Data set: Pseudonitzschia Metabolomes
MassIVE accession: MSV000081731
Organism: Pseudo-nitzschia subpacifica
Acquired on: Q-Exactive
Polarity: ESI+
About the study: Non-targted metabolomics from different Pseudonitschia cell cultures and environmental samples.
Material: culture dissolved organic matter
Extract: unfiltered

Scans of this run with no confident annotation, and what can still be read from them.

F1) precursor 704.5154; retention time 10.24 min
85.101 19.0 = C6H13+; 87.044 12.3 = C4H7O2+; 89.060 100.0 = C4H9O2+; 117.091 8.6 = C6H13O2+; 131.070 5.8 = C6H11O3+; 133.086 65.4 = C6H13O3+; 141.164 4.8 = C10H21+; 177.112 17.5 = C8H17O4+; 184.074 6.1; 221.139 3.6; 447.346 5.6; 687.494 3.3
-> [M+NH4]+ of C34H70O13; a weak lead is CCCCCCCCCCOCCOCCOCCOCCOCCOCCOCCOCCOCCOCCOCCOCCO or something close to it. Class: Organooxygen compounds. Estimated probability 0.54.
Chance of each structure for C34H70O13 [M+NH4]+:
- CCCCCCCCCCOCCOCCOCCOCCOCCOCCOCCOCCOCCOCCOCCOCCO: 0.54
- other: 0.46

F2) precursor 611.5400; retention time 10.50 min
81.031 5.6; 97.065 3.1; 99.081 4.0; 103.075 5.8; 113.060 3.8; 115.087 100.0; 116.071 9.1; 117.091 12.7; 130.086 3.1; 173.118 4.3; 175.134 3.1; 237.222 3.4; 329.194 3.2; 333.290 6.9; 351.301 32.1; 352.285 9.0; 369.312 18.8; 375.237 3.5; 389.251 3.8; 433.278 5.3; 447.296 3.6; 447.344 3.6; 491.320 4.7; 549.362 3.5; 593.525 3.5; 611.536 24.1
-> Fragments with one fitting formula: 117.091 C6H13O2+, 116.071 C5H10NO2+, 115.087 C5H11N2O+, 103.075 C5H11O2+.

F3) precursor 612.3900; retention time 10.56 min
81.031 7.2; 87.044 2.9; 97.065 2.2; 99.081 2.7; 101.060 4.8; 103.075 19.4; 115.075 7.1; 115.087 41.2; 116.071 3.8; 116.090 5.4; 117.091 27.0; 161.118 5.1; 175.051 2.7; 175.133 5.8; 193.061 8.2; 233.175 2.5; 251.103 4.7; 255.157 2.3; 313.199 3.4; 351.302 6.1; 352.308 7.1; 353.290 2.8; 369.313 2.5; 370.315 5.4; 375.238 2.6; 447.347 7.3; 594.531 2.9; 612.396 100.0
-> Fragments with one fitting formula: 161.118 C8H17O3+, 117.091 C6H13O2+, 116.071 C5H10NO2+, 115.087 C5H11N2O+, 115.075 C6H11O2+, 103.075 C5H11O2+, 101.060 C5H9O2+, 99.081 C6H11O+, 97.065 C6H9O+, 87.044 C4H7O2+.

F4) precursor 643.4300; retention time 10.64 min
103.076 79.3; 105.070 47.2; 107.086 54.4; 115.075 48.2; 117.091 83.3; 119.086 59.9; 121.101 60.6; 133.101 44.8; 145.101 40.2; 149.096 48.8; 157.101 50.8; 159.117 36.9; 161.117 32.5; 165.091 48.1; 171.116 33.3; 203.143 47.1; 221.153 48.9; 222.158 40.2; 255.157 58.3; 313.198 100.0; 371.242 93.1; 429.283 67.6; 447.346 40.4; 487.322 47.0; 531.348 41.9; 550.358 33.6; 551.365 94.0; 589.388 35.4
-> Fragments with one fitting formula: 159.117 C12H15+, 157.101 C12H13+, 149.096 C10H13O+, 145.101 C11H13+, 133.101 C10H13+, 121.101 C9H13+, 119.086 C9H11+, 117.091 C6H13O2+, 107.086 C8H11+, 105.070 C8H9+, 103.076 C5H11O2+.

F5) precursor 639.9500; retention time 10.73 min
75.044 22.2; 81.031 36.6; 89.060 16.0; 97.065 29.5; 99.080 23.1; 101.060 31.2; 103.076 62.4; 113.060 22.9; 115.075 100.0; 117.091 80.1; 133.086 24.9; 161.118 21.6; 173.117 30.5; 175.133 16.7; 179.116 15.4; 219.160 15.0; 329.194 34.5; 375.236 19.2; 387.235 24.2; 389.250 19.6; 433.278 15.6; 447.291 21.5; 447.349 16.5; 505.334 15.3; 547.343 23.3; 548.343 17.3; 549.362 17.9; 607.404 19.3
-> Fragments with one fitting formula: 173.117 C9H17O3+, 161.118 C8H17O3+, 133.086 C6H13O3+, 117.091 C6H13O2+, 115.075 C6H11O2+, 113.060 C6H9O2+, 103.076 C5H11O2+, 101.060 C5H9O2+, 99.080 C6H11O+, 97.065 C6H9O+, 89.060 C4H9O2+, 75.044 C3H7O2+.

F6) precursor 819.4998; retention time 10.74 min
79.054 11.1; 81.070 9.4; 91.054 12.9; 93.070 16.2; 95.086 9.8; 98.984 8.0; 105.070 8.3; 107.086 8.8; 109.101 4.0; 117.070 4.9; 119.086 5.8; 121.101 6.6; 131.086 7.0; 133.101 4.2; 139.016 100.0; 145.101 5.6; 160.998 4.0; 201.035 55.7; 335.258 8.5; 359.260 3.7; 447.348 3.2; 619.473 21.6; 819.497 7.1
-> Fragments with one fitting formula: 145.101 C11H13+, 131.086 C10H11+, 121.101 C9H13+, 119.086 C9H11+, 107.086 C8H11+, 105.070 C8H9+, 95.086 C7H11+, 93.070 C7H9+, 91.054 C7H7+, 81.070 C6H9+, 79.054 C6H7+.

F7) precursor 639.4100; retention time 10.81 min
105.070 10.7 = C8H9+; 107.085 8.9 = C8H11+; 115.076 10.3 = C6H11O2+; 119.086 17.4 = C9H11+; 121.101 22.7 = C9H13+; 123.080 10.5 = C8H11O+; 143.086 9.6 = C11H11+; 145.101 18.9 = C11H13+; 147.080 10.9 = C10H11O+; 149.096 27.5 = C10H13O+; 151.076 11.8 = C9H11O2+; 157.102 12.9 = C12H13+; 165.091 18.0 = C10H13O2+; 169.101 19.8 = C13H13+; 183.117 12.5 = C14H15+; 195.117 10.9 = C15H15+; 197.133 13.7 = C15H17+; 203.143 23.6 = C14H19O+; 207.138 8.8 = C13H19O2+; 215.144 20.3 = C15H19O+; 221.154 23.2 = C14H21O2+; 279.175 9.0 = C20H23O+; 281.189 14.9; 293.189 10.2 = C21H25O+; 345.220 11.3; 371.236 8.7; 547.342 100.0; 639.410 43.8 = C33H60NaO10+ precursor
-> Ion formula probably C33H60NaO10+. Another ion of the same compound would help confirm this. Estimated probability 0.54.

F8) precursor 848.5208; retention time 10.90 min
79.055 8.0 = C6H7+; 81.070 4.6 = C6H9+; 86.097 50.4 = C5H12N+; 91.054 11.0 = C7H7+; 93.070 6.7 = C7H9+; 105.070 5.4 = C8H9+; 117.070 5.5 = C9H9+; 119.086 4.9 = C9H11+; 131.086 5.8 = C10H11+; 146.982 66.2 = C2H5NaO4P+; 184.074 7.8; 487.223 7.8 = C25H37NaO6P+; 665.455 100.0; 789.448 25.2 = C45H67NaO8P+ (loss of C3H9N); 848.526 21.0 = C48H76NNaO8P+ precursor
-> Likely formula C48H76NO8P ([M+Na]+, ion C48H76NNaO8P+). Class: Glycerophospholipids. Estimated probability 0.95.
